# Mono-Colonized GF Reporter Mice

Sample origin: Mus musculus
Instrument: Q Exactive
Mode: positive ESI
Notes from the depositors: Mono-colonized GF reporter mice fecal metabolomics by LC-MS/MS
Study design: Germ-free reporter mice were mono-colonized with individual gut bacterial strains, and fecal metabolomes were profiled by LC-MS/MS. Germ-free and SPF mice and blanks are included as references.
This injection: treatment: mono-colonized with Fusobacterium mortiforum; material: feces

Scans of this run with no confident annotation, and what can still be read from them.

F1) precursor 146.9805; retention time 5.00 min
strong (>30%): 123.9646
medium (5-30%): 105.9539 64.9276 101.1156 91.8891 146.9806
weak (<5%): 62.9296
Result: Likely inorganic or metal-containing ion.

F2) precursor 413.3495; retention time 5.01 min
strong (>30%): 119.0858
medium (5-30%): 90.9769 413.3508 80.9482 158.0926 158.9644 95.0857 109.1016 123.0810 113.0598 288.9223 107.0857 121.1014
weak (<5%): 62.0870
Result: Tentative composition C22H45N4O3+. A better scan would help confirm this.
Possible structures for C22H44N4O3 [M+H]+ (probability): C16:0 N-Acyl Arginine, CCCCCCCCCCCCCCCC(=O)NC(CCCN=C(N)N)C(=O)O: 0.11; none of these: 0.89
Peaks: 413.3508 precursor; 158.0926 C6H12N3O2+; 123.0810 C8H11O+; 121.1014 C9H13+; 119.0858 C9H11+; 113.0598 C6H9O2+; 109.1016 C8H13+; 107.0857 C8H11+; 95.0857 C7H11+

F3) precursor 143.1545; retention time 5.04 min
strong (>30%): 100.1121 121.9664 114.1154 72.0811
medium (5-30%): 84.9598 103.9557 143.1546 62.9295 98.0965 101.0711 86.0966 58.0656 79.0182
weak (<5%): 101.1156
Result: C8H19N2+; most likely C8H18N2 as [M+H]+. No structure assigned.
Peaks: 143.1546 precursor; 100.1121 C6H14N+ (loss of C2H5N); 98.0965 C6H12N+ (loss of C2H7N); 86.0966 C5H12N+ (loss of C3H7N); 72.0811 C4H10N+ (loss of C4H9N); 58.0656 C3H8N+ (loss of C5H11N)

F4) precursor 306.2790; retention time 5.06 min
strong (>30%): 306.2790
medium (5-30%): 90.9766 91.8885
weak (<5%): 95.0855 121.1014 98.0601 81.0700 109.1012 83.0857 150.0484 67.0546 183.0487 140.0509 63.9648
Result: Tentative composition C20H36NO+.

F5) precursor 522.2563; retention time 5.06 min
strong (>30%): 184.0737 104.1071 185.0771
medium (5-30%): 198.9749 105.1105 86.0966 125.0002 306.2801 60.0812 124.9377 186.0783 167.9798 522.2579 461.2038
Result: Fragments with one fitting formula: 104.1071 C5H14NO+, 86.0966 C5H12N+, 60.0812 C3H10N+.

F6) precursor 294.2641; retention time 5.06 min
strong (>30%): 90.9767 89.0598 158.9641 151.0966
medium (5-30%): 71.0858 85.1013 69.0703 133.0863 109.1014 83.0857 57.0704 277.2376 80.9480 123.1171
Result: C15H36NO4+; most likely C15H32O4 as [M+NH4]+. No structure assigned. Class: Organooxygen compounds.
Possible structures for C15H32O4 [M+NH4]+ (probability): 2-[2-(2-nonoxyethoxy)ethoxy]ethanol, CCCCCCCCCOCCOCCOCCO: 0.49; 2-[2-[2-(7-methyloctoxy)ethoxy]ethoxy]ethanol, CC(C)CCCCCCOCCOCCOCCO: 0.04; 2-[2-[2-(6-methyloctoxy)ethoxy]ethoxy]ethanol, CCC(C)CCCCCOCCOCCOCCO: 0.04; none of these: 0.43
Peaks: 277.2376 C15H33O4+ (loss of NH3); 151.0966 C6H15O4+; 123.1171 C9H15+; 109.1014 C8H13+; 85.1013 C6H13+; 83.0857 C6H11+; 71.0858 C5H11+; 69.0703 C5H9+; 57.0704 C4H9+

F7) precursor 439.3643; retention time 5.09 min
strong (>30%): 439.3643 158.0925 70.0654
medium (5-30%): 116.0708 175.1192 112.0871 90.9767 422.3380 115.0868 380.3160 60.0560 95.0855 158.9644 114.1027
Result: Tentatively the lipid FA 18:1 amide of arginine (C24H46N4O3, [M+H]+).
Peaks: 439.3643 precursor; 422.3380 C24H44N3O3+ (loss of NH3); 380.3160 C23H42NO3+ (loss of CH5N3); 175.1192 C6H15N4O2+; 158.0925 C6H12N3O2+; 116.0708 C5H10NO2+; 115.0868 C5H11N2O+; 114.1027 C5H12N3+; 112.0871 C5H10N3+; 95.0855 C7H11+; 70.0654 C4H8N+

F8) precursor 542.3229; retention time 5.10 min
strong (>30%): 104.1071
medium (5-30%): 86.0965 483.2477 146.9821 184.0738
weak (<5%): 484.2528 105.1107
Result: C26H50NNaO7P+; most likely C26H50NO7P as [M+Na]+. No structure assigned. Class: Glycerophospholipids.
Peaks: 483.2477 C23H41NaO7P+ (loss of C3H9N); 146.9821 C2H5NaO4P+; 104.1071 C5H14NO+; 86.0965 C5H12N+
